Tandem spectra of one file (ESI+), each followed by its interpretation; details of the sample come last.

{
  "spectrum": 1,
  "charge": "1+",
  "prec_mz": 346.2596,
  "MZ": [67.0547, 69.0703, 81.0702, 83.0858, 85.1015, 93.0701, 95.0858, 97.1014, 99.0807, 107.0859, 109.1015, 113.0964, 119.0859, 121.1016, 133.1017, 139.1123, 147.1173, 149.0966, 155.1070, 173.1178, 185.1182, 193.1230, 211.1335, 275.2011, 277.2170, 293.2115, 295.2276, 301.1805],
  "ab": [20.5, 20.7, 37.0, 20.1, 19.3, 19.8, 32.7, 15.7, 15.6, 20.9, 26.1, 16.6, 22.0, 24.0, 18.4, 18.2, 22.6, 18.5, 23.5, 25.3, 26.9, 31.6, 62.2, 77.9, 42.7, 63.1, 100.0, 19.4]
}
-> C18H36NO5+; most likely C18H32O5 as [M+NH4]+. No structure assigned. It comes off at 4.1 min.
Assigned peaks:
- 293.2115: C18H29O3+
- 275.2011: C18H27O2+
- 185.1182: C10H17O3+
- 173.1178: C9H17O3+
- 155.1070: C9H15O2+
- 149.0966: C10H13O+
- 147.1173: C11H15+
- 139.1123: C9H15O+
- 133.1017: C10H13+
- 121.1016: C9H13+
- 119.0859: C9H11+
- 113.0964: C7H13O+
- 109.1015: C8H13+
- 107.0859: C8H11+
- 99.0807: C6H11O+
- 97.1014: C7H13+
- 95.0858: C7H11+
- 93.0701: C7H9+
- 85.1015: C6H13+
- 83.0858: C6H11+
- 81.0702: C6H9+
- 69.0703: C5H9+
- 67.0547: C5H7+

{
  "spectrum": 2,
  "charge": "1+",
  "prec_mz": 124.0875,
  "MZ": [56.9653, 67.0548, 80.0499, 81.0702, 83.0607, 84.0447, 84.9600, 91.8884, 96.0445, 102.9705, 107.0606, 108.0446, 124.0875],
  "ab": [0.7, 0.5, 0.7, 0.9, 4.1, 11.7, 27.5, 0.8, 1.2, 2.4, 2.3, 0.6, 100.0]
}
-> Best ion formula, uncertain: C6H10N3+. Possibly formed in the source. It comes off at 4.1 min.

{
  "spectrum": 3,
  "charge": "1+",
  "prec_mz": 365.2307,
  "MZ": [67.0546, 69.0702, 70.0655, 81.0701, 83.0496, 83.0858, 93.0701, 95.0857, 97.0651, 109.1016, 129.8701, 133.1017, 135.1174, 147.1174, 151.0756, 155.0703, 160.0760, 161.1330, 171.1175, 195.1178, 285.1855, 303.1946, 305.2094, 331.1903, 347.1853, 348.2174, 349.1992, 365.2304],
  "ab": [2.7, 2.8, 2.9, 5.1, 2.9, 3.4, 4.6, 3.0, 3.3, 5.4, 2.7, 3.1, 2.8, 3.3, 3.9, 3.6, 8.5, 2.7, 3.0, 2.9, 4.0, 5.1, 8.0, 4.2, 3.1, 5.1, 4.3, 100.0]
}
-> Precursor loses C2H4O2 to 305.2094. Low-mass fragments fit 171.1175 C13H15+, 161.1330 C12H17+, 147.1174 C11H15+, 135.1174 C10H15+, 133.1017 C10H13+, 109.1016 C8H13+, 97.0651 C6H9O+, 95.0857 C7H11+, 93.0701 C7H9+, 83.0858 C6H11+, 83.0496 C5H7O+, 81.0701 C6H9+, 70.0655 C4H8N+, 69.0702 C5H9+, 67.0546 C5H7+. Often a marker: 70.0655 (proline immonium); isomers are possible. Formula: undetermined. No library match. It comes off at 4.1 min.

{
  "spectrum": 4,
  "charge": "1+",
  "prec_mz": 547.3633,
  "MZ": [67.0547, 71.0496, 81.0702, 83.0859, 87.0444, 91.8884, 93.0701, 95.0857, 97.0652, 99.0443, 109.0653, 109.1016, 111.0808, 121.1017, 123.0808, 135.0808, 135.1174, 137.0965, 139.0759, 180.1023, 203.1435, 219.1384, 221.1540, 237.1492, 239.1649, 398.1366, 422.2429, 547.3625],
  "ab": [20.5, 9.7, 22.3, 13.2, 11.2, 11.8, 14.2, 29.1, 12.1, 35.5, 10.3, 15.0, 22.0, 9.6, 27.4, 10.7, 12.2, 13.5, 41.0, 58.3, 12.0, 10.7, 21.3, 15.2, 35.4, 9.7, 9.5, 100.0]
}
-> Low-mass fragments fit 139.0759 C8H11O2+, 137.0965 C9H13O+, 135.1174 C10H15+, 135.0808 C9H11O+, 123.0808 C8H11O+, 121.1017 C9H13+, 111.0808 C7H11O+, 109.1016 C8H13+, 109.0653 C7H9O+, 99.0443 C5H7O2+, 97.0652 C6H9O+, 95.0857 C7H11+, 93.0701 C7H9+, 87.0444 C4H7O2+, 83.0859 C6H11+, 81.0702 C6H9+, 71.0496 C4H7O+, 67.0547 C5H7+. Formula: undetermined. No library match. It comes off at 4.1 min.

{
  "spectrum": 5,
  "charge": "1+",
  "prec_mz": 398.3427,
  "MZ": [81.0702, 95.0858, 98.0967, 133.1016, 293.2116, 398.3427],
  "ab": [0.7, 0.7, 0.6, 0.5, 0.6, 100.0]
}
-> C27H44NO+; most likely C27H43NO as [M+H]+. No structure assigned. Likely class: Steroids and steroid derivatives. It comes off at 4.1 min.
Assigned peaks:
- 398.3427: precursor
- 133.1016: C10H13+
- 98.0967: C6H12N+
- 95.0858: C7H11+
- 81.0702: C6H9+
Candidates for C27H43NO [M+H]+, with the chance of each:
- Solanidine, CC1CCC2C(C)C3C(CC4C5CC=C6CC(O)CCC6(C)C5CCC43C)N2C1: 48%
- 5alpha-Solanidan-3-on, CC1CCC2C(C)C3C(CC4C5CCC6CC(=O)CCC6(C)C5CCC43C)N2C1: 7%
- other: 45%

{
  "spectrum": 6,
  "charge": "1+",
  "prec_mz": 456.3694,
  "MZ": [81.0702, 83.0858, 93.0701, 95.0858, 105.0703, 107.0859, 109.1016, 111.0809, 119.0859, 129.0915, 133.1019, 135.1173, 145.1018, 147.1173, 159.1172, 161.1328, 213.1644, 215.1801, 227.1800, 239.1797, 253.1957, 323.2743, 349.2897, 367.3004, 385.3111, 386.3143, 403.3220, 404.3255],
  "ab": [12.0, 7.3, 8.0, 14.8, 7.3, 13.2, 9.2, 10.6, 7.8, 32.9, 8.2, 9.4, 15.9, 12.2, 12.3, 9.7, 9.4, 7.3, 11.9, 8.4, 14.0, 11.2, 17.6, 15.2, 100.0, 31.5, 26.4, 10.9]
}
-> Tentatively CC(O)C(O)CCC(C)C1CCC2C3C(O)CC4CC(O)CCC4(C)C3CC(O)C12C or a related isomer (C26H46O5, [M+NH4]+). Likely class: Steroids and steroid derivatives. It comes off at 4.2 min.
Assigned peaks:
- 403.3220: C26H43O3+
- 385.3111: C26H41O2+
- 367.3004: C26H39O+
- 323.2743: C24H35+
- 239.1797: C18H23+
- 227.1800: C17H23+
- 215.1801: C16H23+
- 213.1644: C16H21+
- 161.1328: C12H17+
- 159.1172: C12H15+
- 147.1173: C11H15+
- 145.1018: C11H13+
- 135.1173: C10H15+
- 133.1019: C10H13+
- 129.0915: C7H13O2+
- 119.0859: C9H11+
- 111.0809: C7H11O+
- 109.1016: C8H13+
- 107.0859: C8H11+
- 105.0703: C8H9+
- 95.0858: C7H11+
- 93.0701: C7H9+
- 83.0858: C6H11+
- 81.0702: C6H9+
Candidates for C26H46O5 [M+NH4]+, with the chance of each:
- CC(O)C(O)CCC(C)C1CCC2C3C(O)CC4CC(O)CCC4(C)C3CC(O)C12C: 22%
- CC(CCC(O)CCO)C1CCC2C3C(O)CC4CC(O)CCC4(C)C3CC(O)C12C: 13%
- other: 65%

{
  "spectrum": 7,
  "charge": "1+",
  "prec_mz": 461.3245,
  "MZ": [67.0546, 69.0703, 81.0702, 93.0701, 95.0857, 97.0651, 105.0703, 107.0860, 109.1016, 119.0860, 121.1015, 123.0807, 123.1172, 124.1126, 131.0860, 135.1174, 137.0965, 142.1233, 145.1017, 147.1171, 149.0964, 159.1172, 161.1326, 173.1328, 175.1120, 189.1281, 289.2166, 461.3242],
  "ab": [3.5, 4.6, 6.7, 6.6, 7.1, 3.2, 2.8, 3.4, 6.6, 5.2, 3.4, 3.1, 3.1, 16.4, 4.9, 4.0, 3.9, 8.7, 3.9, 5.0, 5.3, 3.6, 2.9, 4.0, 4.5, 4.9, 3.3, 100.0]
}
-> The ion is C26H46NaO5+. Likely class: Steroids and steroid derivatives. This ion alone may not settle the call. It comes off at 4.2 min.
Assigned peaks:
- 461.3242: precursor
- 289.2166: C19H29O2+
- 189.1281: C13H17O+
- 175.1120: C12H15O+
- 173.1328: C13H17+
- 161.1326: C12H17+
- 159.1172: C12H15+
- 149.0964: C10H13O+
- 147.1171: C11H15+
- 145.1017: C11H13+
- 137.0965: C9H13O+
- 135.1174: C10H15+
- 131.0860: C10H11+
- 123.1172: C9H15+
- 123.0807: C8H11O+
- 121.1015: C9H13+
- 119.0860: C9H11+
- 109.1016: C8H13+
- 107.0860: C8H11+
- 105.0703: C8H9+
- 97.0651: C6H9O+
- 95.0857: C7H11+
- 93.0701: C7H9+
- 81.0702: C6H9+
- 69.0703: C5H9+
- 67.0546: C5H7+

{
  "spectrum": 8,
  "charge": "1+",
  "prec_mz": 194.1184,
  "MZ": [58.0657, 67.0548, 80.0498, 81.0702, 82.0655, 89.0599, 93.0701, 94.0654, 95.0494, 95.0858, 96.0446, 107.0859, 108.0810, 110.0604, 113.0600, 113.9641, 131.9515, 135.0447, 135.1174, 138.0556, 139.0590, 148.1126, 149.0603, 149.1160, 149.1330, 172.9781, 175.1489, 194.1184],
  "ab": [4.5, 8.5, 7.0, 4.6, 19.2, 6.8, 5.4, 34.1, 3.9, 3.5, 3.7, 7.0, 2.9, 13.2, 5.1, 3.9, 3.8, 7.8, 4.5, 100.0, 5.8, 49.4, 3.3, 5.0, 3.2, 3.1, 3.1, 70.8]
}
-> C11H16NO2+; most likely C11H15NO2 as [M+H]+. No structure assigned. It comes off at 4.2 min.
Assigned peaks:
- 194.1184: precursor
- 148.1126: C10H14N+
- 138.0556: C7H8NO2+
- 135.1174: C10H15+
- 135.0447: C8H7O2+
- 113.0600: C6H9O2+
- 110.0604: C6H8NO+
- 107.0859: C8H11+
- 94.0654: C6H8N+
- 93.0701: C7H9+
- 82.0655: C5H8N+
- 81.0702: C6H9+
- 80.0498: C5H6N+
- 67.0548: C5H7+
- 58.0657: C3H8N+

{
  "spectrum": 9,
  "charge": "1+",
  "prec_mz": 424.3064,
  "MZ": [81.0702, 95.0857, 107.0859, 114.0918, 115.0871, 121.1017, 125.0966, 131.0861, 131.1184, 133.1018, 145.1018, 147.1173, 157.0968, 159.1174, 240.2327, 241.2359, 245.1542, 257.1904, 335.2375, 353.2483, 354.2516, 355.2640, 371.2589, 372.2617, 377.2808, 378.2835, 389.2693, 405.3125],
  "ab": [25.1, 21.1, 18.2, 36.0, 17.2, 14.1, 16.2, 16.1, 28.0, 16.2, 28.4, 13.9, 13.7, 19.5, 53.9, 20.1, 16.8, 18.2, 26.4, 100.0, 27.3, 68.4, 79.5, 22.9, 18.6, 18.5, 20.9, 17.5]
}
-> Precursor loses H2O + NH3 to 389.2693. Ranked ion formulas (unconfirmed): C24H42NO5+ (67% of fragment height). If C24H42NO5+: assigned ions: 389.2693 C24H37O4+, 371.2589 C24H35O3+, 353.2483 C24H33O2+, 335.2375 C24H31O+, 240.2327 C15H30NO+, 159.1174 C12H15+, 147.1173 C11H15+, 145.1018 C11H13+, 133.1018 C10H13+, 131.0861 C10H11+, 125.0966 C8H13O+, 121.1017 C9H13+, 107.0859 C8H11+, 95.0857 C7H11+, 81.0702 C6H9+. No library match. It comes off at 4.2 min.

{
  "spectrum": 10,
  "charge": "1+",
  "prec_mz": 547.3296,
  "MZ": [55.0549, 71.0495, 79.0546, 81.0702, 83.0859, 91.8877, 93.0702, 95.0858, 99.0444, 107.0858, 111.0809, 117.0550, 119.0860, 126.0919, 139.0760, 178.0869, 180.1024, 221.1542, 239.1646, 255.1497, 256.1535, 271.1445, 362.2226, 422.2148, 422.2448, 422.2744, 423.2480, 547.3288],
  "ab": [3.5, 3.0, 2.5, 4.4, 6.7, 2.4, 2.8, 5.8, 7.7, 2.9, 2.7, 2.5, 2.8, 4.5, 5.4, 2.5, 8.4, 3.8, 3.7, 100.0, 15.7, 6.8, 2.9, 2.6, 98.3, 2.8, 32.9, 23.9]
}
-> C32H43N4O4+; most likely C32H42N4O4 as [M+H]+. No structure assigned. Likely class: Tetrapyrroles and derivatives. A better scan would help confirm this. It comes off at 4.2 min.
Assigned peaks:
- 547.3288: precursor
- 422.2448: C25H32N3O3+
- 271.1445: C16H19N2O2+
- 255.1497: C16H19N2O+
- 180.1024: C10H14NO2+
- 139.0760: C8H11O2+
- 126.0919: C7H12NO+
- 99.0444: C5H7O2+
- 95.0858: C7H11+
- 83.0859: C6H11+
- 81.0702: C6H9+

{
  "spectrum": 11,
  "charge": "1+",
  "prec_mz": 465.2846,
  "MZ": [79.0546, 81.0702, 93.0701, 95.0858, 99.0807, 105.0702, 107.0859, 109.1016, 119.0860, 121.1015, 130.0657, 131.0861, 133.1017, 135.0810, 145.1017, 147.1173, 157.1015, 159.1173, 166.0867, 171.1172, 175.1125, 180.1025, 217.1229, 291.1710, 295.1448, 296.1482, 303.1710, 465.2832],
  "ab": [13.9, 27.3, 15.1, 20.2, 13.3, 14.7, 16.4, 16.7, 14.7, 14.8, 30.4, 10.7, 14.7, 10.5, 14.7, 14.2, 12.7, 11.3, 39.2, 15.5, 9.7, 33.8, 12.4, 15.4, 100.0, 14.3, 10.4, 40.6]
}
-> Low-mass fragments fit 171.1172 C13H15+, 166.0867 C9H12NO2+, 159.1173 C12H15+, 157.1015 C12H13+, 147.1173 C11H15+, 145.1017 C11H13+, 135.0810 C9H11O+, 133.1017 C10H13+, 131.0861 C10H11+, 130.0657 C9H8N+, 121.1015 C9H13+, 119.0860 C9H11+, 109.1016 C8H13+, 107.0859 C8H11+, 105.0702 C8H9+, 99.0807 C6H11O+, 95.0858 C7H11+, 93.0701 C7H9+, 81.0702 C6H9+, 79.0546 C6H7+. Often a marker: 130.0657 (indole methylene); isomers are possible. Formula: undetermined. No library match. It comes off at 4.2 min.

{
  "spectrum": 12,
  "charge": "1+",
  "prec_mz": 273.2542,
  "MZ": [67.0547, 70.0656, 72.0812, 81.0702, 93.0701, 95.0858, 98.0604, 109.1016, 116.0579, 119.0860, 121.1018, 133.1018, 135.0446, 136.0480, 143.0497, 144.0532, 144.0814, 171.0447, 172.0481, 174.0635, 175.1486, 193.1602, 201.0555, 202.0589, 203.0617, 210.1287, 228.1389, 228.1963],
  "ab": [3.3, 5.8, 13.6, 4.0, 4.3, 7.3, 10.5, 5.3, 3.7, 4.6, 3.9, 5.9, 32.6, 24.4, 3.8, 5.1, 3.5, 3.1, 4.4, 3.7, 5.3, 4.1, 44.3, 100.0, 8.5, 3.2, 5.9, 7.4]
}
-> Best ion formula, uncertain: C15H33N2O2+. A better scan would help confirm this. Some main peaks are unassigned, so the spectrum may be mixed. It comes off at 4.2 min.

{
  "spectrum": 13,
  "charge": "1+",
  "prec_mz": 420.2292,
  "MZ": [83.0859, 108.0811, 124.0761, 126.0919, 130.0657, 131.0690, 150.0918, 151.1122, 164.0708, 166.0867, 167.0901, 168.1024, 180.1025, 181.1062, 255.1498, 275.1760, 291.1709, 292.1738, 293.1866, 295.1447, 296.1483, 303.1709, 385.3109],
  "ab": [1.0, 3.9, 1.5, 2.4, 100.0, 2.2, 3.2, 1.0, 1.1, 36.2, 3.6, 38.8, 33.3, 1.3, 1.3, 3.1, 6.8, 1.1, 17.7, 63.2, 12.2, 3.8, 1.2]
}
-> C25H30N3O3+; most likely C25H29N3O3 as [M+H]+. No structure assigned. This ion alone may not settle the call. It comes off at 4.2 min.
Assigned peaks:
- 295.1447: C18H19N2O2+
- 293.1866: C16H25N2O3+
- 291.1709: C16H23N2O3+
- 180.1025: C10H14NO2+
- 168.1024: C9H14NO2+
- 166.0867: C9H12NO2+
- 130.0657: C9H8N+

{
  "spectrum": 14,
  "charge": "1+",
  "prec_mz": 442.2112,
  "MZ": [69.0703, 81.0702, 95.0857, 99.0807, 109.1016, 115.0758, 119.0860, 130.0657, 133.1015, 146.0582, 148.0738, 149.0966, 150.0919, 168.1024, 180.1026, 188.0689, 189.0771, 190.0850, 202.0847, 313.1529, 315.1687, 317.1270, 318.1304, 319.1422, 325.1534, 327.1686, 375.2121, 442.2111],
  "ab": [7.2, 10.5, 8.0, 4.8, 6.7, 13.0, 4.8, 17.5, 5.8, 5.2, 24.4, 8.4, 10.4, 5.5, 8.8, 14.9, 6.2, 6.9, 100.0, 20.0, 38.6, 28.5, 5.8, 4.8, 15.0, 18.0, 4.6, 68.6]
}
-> C25H29N3NaO3+; most likely C25H29N3O3 as [M+Na]+. No structure assigned. It comes off at 4.2 min.
Assigned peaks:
- 442.2111: precursor
- 327.1686: C17H24N2NaO3+
- 325.1534: C17H22N2NaO3+
- 319.1422: C18H20N2NaO2+
- 317.1270: C18H18N2NaO2+
- 315.1687: C16H24N2NaO3+
- 313.1529: C16H22N2NaO3+
- 202.0847: C10H13NNaO2+
- 190.0850: C9H13NNaO2+
- 188.0689: C9H11NNaO2+
- 180.1026: C10H14NO2+
- 168.1024: C9H14NO2+
- 150.0919: C9H12NO+
- 149.0966: C10H13O+
- 148.0738: C7H11NNaO+
- 146.0582: C7H9NNaO+
- 133.1015: C10H13+
- 130.0657: C9H8N+
- 119.0860: C9H11+
- 115.0758: C6H11O2+
- 109.1016: C8H13+
- 99.0807: C6H11O+
- 95.0857: C7H11+
- 81.0702: C6H9+
- 69.0703: C5H9+

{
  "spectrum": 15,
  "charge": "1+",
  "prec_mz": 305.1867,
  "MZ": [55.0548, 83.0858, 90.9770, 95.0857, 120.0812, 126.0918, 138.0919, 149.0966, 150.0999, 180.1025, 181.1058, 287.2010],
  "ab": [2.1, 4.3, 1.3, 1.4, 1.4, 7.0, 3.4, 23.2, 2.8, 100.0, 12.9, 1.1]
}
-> Best ion formula, uncertain: C17H25N2O3+. This ion alone may not settle the call. It comes off at 4.2 min.
Assigned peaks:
- 180.1025: C10H14NO2+
- 149.0966: C10H13O+
- 126.0918: C7H12NO+
- 83.0858: C6H11+

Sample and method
Sample origin: Homo sapiens
Acquired on: Q Exactive
Material form: lyophilized
Extract: methanol-water (1:1)
Treatment: vegan diet
Method: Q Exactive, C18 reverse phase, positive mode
Material: feces
Project: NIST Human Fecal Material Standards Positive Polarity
